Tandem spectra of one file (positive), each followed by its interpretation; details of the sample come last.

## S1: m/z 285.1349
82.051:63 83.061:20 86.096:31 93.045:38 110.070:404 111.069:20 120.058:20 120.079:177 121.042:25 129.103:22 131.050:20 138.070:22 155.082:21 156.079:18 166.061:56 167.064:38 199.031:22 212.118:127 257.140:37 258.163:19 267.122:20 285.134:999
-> Tentatively CYCLO(-HIS-PHE), O=C1NC(Cc2cnc[nH]2)C(=O)NC1Cc1ccccc1 or a related isomer (C15H16N4O2, [M+H]+). Class: Carboxylic acids and derivatives. RT 46 s.
Possible structures (probability): CYCLO(-HIS-PHE), O=C1NC(Cc2cnc[nH]2)C(=O)NC1Cc1ccccc1 as [M+H]+ (0.67); Phe-his, NC(Cc1ccccc1)C(=O)NC(Cc1cnc[nH]1)C(=O)O as [M+H-H2O]+ (0.09); something else (0.24)
Fragment ions: 83.061 C4H7N2+; 86.096 C5H12N+; 93.045 C5H5N2+; 110.070 C5H8N3+; 155.082 C7H11N2O2+; 166.061 C7H8N3O2+; 212.118 C13H14N3+; 257.140 C14H17N4O+; 267.122 C15H15N4O+; 285.134 precursor

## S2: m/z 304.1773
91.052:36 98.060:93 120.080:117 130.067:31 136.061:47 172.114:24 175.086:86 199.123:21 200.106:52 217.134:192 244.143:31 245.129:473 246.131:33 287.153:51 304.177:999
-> Likely N=C(N)NCCCC1NC(=O)C(Cc2ccccc2)NC1=O or a close isomer (C15H21N5O2, [M+H]+). Class: Carboxylic acids and derivatives. RT 46 s.
Possible structures for C15H21N5O2 [M+H]+ (probability): N=C(N)NCCCC1NC(=O)C(Cc2ccccc2)NC1=O (0.73); something else (0.27)
Fragment ions: 98.060 C5H8NO+; 120.080 C8H10N+; 136.061 C5H6N5+; 175.086 C10H11N2O+; 199.123 C13H15N2+; 200.106 C13H14NO+; 217.134 C13H17N2O+; 244.143 C14H18N3O+; 245.129 C14H17N2O2+; 304.177 precursor

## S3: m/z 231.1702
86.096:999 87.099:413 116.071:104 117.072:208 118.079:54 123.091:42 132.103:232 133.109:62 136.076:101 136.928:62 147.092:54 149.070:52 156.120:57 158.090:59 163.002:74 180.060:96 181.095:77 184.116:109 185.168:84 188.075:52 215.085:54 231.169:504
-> Likely formula C11H22N2O3 ([M+H]+, ion C11H23N2O3+). Class: Carboxylic acids and derivatives. This scan alone may not settle the call. RT 46 s.
Possible structures for C11H22N2O3 [M+H]+ (probability): CCCCNCC(=O)NC(C(=O)O)C(C)C (0.30); Leucylvaline, CC(C)CC(N)C(=O)NC(C(=O)O)C(C)C (0.11); H-Ile-Val-OH, CCC(C)C(N)C(=O)NC(C(=O)O)C(C)C (0.06); Valylleucine, CC(C)CC(NC(=O)C(N)C(C)C)C(=O)O (0.04); something else (0.49)
Fragment ions: 86.096 C5H12N+; 116.071 C5H10NO2+; 123.091 C7H11N2+; 132.103 C6H14NO2+; 136.076 C8H10NO+; 147.092 C9H11N2+; 231.169 precursor

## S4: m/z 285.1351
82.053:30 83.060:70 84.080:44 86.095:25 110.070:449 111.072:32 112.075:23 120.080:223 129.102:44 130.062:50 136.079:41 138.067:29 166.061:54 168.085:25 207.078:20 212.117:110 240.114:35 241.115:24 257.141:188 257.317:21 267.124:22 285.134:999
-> Tentatively CYCLO(-HIS-PHE), O=C1NC(Cc2cnc[nH]2)C(=O)NC1Cc1ccccc1 or a related isomer (C15H16N4O2, [M+H]+). Class: Carboxylic acids and derivatives. RT 47 s.
Possible structures (probability): CYCLO(-HIS-PHE), O=C1NC(Cc2cnc[nH]2)C(=O)NC1Cc1ccccc1 as [M+H]+ (0.66); Phe-his, NC(Cc1ccccc1)C(=O)NC(Cc1cnc[nH]1)C(=O)O as [M+H-H2O]+ (0.09); something else (0.25)
Fragment ions: 83.060 C4H7N2+; 84.080 C5H10N+; 86.095 C5H12N+; 110.070 C5H8N3+; 120.080 C8H10N+; 166.061 C7H8N3O2+; 212.117 C13H14N3+; 267.124 C15H15N4O+; 285.134 precursor

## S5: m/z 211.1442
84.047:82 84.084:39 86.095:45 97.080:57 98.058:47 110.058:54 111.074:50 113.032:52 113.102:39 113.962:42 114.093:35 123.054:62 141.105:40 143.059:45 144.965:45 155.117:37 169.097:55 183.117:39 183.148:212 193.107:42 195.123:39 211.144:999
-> The ion is C11H19N2O2+. RT 47 s.

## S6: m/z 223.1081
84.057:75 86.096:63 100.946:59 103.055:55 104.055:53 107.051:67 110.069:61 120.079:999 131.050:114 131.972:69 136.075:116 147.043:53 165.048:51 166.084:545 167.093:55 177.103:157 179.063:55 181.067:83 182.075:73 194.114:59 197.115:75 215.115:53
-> The ion is C11H15N2O3+. This scan alone may not settle the call. RT 48 s.

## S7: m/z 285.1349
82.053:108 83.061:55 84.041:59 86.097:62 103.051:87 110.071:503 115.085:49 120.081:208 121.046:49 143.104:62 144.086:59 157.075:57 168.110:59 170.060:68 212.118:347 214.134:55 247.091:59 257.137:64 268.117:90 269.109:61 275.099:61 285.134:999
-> Best ion formula, uncertain: C15H17N4O2+. RT 48 s.
Possible structures for C15H16N4O2 [M+H]+ (probability): CYCLO(-HIS-PHE), O=C1NC(Cc2cnc[nH]2)C(=O)NC1Cc1ccccc1 (0.44); something else (0.56)
Fragment ions: 83.061 C4H7N2+; 86.097 C5H12N+; 103.051 C3H7N2O2+; 110.071 C5H8N3+; 120.081 C8H10N+; 157.075 C10H9N2+; 170.060 C11H8NO+; 212.118 C13H14N3+; 214.134 C13H16N3+; 257.137 C14H17N4O+; 285.134 precursor

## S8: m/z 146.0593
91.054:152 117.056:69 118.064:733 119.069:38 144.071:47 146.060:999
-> The ion is C9H8NO+. This scan alone may not settle the call. RT 49 s.
Fragment ions: 91.054 C7H7+; 118.064 C8H8N+; 146.060 precursor

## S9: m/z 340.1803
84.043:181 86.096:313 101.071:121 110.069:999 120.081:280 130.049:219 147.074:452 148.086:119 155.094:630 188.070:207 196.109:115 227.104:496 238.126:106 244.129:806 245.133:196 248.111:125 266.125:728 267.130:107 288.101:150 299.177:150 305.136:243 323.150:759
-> By mass alone: 130.049 C5H8NO3+, 120.081 C8H10N+, 101.071 C4H9N2O+, 86.096 C5H12N+. Formula: undetermined. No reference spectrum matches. RT 50 s.

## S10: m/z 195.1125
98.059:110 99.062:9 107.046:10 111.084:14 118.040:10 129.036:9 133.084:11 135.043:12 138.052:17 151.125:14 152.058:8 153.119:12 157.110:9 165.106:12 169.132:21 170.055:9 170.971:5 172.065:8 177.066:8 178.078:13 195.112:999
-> Best ion formula, uncertain: C10H15N2O2+. RT 51 s.
Fragment ions: 98.059 C5H8NO+; 135.043 C8H7O2+; 195.112 precursor

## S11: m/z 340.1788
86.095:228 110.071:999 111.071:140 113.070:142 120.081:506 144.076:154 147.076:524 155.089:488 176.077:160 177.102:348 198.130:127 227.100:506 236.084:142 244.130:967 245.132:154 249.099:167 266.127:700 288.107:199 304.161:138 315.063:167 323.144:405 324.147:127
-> By mass alone: 120.081 C8H10N+, 86.095 C5H12N+. Formula: undetermined. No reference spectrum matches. RT 52 s.

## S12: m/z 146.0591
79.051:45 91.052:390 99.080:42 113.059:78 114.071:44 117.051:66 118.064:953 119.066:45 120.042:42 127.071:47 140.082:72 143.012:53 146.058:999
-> Mass differences fit CO to 118.064. By mass alone: 118.064 C8H8N+. Formula: undetermined. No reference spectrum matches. RT 52 s.

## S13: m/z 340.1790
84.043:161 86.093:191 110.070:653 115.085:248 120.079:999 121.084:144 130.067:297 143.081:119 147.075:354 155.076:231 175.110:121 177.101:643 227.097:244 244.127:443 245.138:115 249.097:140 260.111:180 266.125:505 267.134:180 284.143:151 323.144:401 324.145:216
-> By mass alone: 143.081 C6H11N2O2+, 115.085 C5H11N2O+. Formula: undetermined. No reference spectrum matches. RT 52 s.

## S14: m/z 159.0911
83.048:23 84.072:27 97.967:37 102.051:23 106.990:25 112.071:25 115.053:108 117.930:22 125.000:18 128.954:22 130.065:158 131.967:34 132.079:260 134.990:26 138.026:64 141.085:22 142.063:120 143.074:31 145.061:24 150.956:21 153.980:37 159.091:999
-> The ion is C10H11N2+. This scan alone may not settle the call. RT 52 s.

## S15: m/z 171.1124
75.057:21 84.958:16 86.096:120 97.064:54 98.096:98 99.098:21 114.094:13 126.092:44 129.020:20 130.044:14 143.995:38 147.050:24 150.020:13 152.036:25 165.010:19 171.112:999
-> Likely formula C8H14N2O2 ([M+H]+, ion C8H15N2O2+). Class: Carboxylic acids and derivatives. This scan alone may not settle the call. RT 54 s.
Possible structures for C8H14N2O2 [M+H]+ (probability): CCC(C)C1NC(=O)CNC1=O (0.11); 3-(2-methylpropyl)piperazine-2,5-dione, CC(C)CC1NC(=O)CNC1=O (0.10); 3,3-diethylpiperazine-2,5-dione, CCC1(CC)NC(=O)CNC1=O (0.10); 5,5-diethyl-1,3-diazinane-4,6-dione, CCC1(CC)C(=O)NCNC1=O (0.04); something else (0.65)
Fragment ions: 86.096 C5H12N+; 97.064 C6H9O+; 98.096 C6H12N+; 126.092 C7H12NO+; 171.112 precursor

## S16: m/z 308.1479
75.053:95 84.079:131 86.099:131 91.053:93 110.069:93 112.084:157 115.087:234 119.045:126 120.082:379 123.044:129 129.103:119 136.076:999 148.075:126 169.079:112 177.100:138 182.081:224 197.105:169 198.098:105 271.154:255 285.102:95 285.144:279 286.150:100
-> Likely formula C16H21NO5 ([M+H]+, ion C16H22NO5+). This scan alone may not settle the call. RT 54 s.
Possible structures for C16H21NO5 [M+H]+ (probability): 3-(4-hydroxyphenyl)-2-(3-oxoheptanoylamino)propanoic acid, CCCCC(=O)CC(=O)NC(Cc1ccc(O)cc1)C(=O)O (0.34); something else (0.66)
Fragment ions: 91.053 C7H7+; 120.082 C8H10N+; 123.044 C7H7O2+; 136.076 C8H10NO+; 148.075 C9H10NO+; 182.081 C9H12NO3+; 197.105 C10H15NO3+•

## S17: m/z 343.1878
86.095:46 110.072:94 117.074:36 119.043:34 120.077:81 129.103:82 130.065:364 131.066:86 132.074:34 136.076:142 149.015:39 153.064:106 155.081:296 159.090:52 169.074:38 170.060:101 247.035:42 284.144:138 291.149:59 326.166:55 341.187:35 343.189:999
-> Likely formula C17H22N6O2 ([M+H]+, ion C17H23N6O2+). Class: Indoles and derivatives. This scan alone may not settle the call. RT 54 s.
Possible structures for C17H22N6O2 [M+H]+ (probability): NC(N)=NCCCC1NC(=O)C(Cc2c[nH]c3ccccc23)NC1=O (0.45); something else (0.55)
Fragment ions: 110.072 C5H8N3+; 120.077 C3H10N3O2+; 129.103 C6H13N2O+; 130.065 C9H8N+; 136.076 C8H10NO+; 153.064 C5H7N5O+•; 155.081 C7H11N2O2+; 159.090 C10H11N2+; 170.060 C11H8NO+

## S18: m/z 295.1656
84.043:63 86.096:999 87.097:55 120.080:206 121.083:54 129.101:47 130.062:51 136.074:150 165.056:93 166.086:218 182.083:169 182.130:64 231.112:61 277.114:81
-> Tentatively H-Leu-Tyr-OH, CC(C)CC(N)C(=O)NC(Cc1ccc(O)cc1)C(=O)O or a related isomer (C15H22N2O4, [M+H]+). Class: Carboxylic acids and derivatives. RT 55 s.
Possible structures for C15H22N2O4 [M+H]+ (probability): H-Leu-Tyr-OH, CC(C)CC(N)C(=O)NC(Cc1ccc(O)cc1)C(=O)O (0.53); Ile-Tyr, CCC(C)C(N)C(=O)NC(Cc1ccc(O)cc1)C(=O)O (0.11); something else (0.36)
Fragment ions: 84.043 C4H6NO+; 86.096 C5H12N+; 120.080 C8H10N+; 129.101 C6H13N2O+; 136.074 C8H10NO+; 166.086 C9H12NO2+; 182.083 C12H10N2+•; 231.112 C13H15N2O2+

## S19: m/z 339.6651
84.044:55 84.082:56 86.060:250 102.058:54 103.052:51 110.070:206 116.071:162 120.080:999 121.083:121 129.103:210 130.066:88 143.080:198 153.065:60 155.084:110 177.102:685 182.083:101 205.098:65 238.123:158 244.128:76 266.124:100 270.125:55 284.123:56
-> By mass alone: 129.103 C6H13N2O+, 120.080 C8H10N+, 116.071 C5H10NO2+, 86.060 C4H8NO+, 84.044 C4H6NO+. Formula: undetermined. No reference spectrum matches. RT 55 s.

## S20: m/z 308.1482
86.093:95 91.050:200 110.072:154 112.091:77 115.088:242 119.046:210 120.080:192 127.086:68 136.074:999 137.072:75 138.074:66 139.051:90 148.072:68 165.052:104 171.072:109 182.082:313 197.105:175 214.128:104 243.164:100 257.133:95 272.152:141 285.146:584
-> Best ion formula, uncertain: C16H22NO5+. RT 55 s.
Fragment ions: 120.080 C8H10N+; 136.074 C8H10NO+; 182.082 C9H12NO3+; 197.105 C10H15NO3+•

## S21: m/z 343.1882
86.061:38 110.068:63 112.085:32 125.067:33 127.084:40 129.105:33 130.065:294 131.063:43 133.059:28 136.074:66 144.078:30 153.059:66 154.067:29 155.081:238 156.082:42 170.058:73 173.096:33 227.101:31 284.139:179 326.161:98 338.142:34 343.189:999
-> Tentatively NC(N)=NCCCC1NC(=O)C(Cc2c[nH]c3ccccc23)NC1=O or a related isomer (C17H22N6O2, [M+H]+). Class: Indoles and derivatives. This scan alone may not settle the call. RT 55 s.
Possible structures for C17H22N6O2 [M+H]+ (probability): NC(N)=NCCCC1NC(=O)C(Cc2c[nH]c3ccccc23)NC1=O (0.50); something else (0.50)
Fragment ions: 86.061 C4H8NO+; 130.065 C9H8N+; 136.074 C6H8N4+•; 155.081 C7H11N2O2+; 170.058 C9H6N4+•; 173.096 C12H13O+; 284.139 C16H18N3O2+; 326.161 C17H20N5O2+; 343.189 precursor

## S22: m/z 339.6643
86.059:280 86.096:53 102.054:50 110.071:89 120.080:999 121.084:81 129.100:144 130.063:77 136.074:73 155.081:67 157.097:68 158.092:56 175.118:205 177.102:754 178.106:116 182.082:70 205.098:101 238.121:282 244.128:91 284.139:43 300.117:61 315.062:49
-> By mass alone: 120.080 C8H10N+, 86.096 C5H12N+, 86.059 C4H8NO+. Formula: undetermined. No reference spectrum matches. RT 56 s.

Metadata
Study organism: Homo sapiens
Acquired on: maXis
Run details: material: culture supernatant; extract: SPE, 100% methanol elution; method: C18 reverse phase, positive ESI, maXis Impact HD; medium: reinforced clostridial medium; setting: anaerobic; strain: Bifidobacterium breve EX336960VC18
Data set: HMP cultures full set
Tags: bacteria, cultures, gut
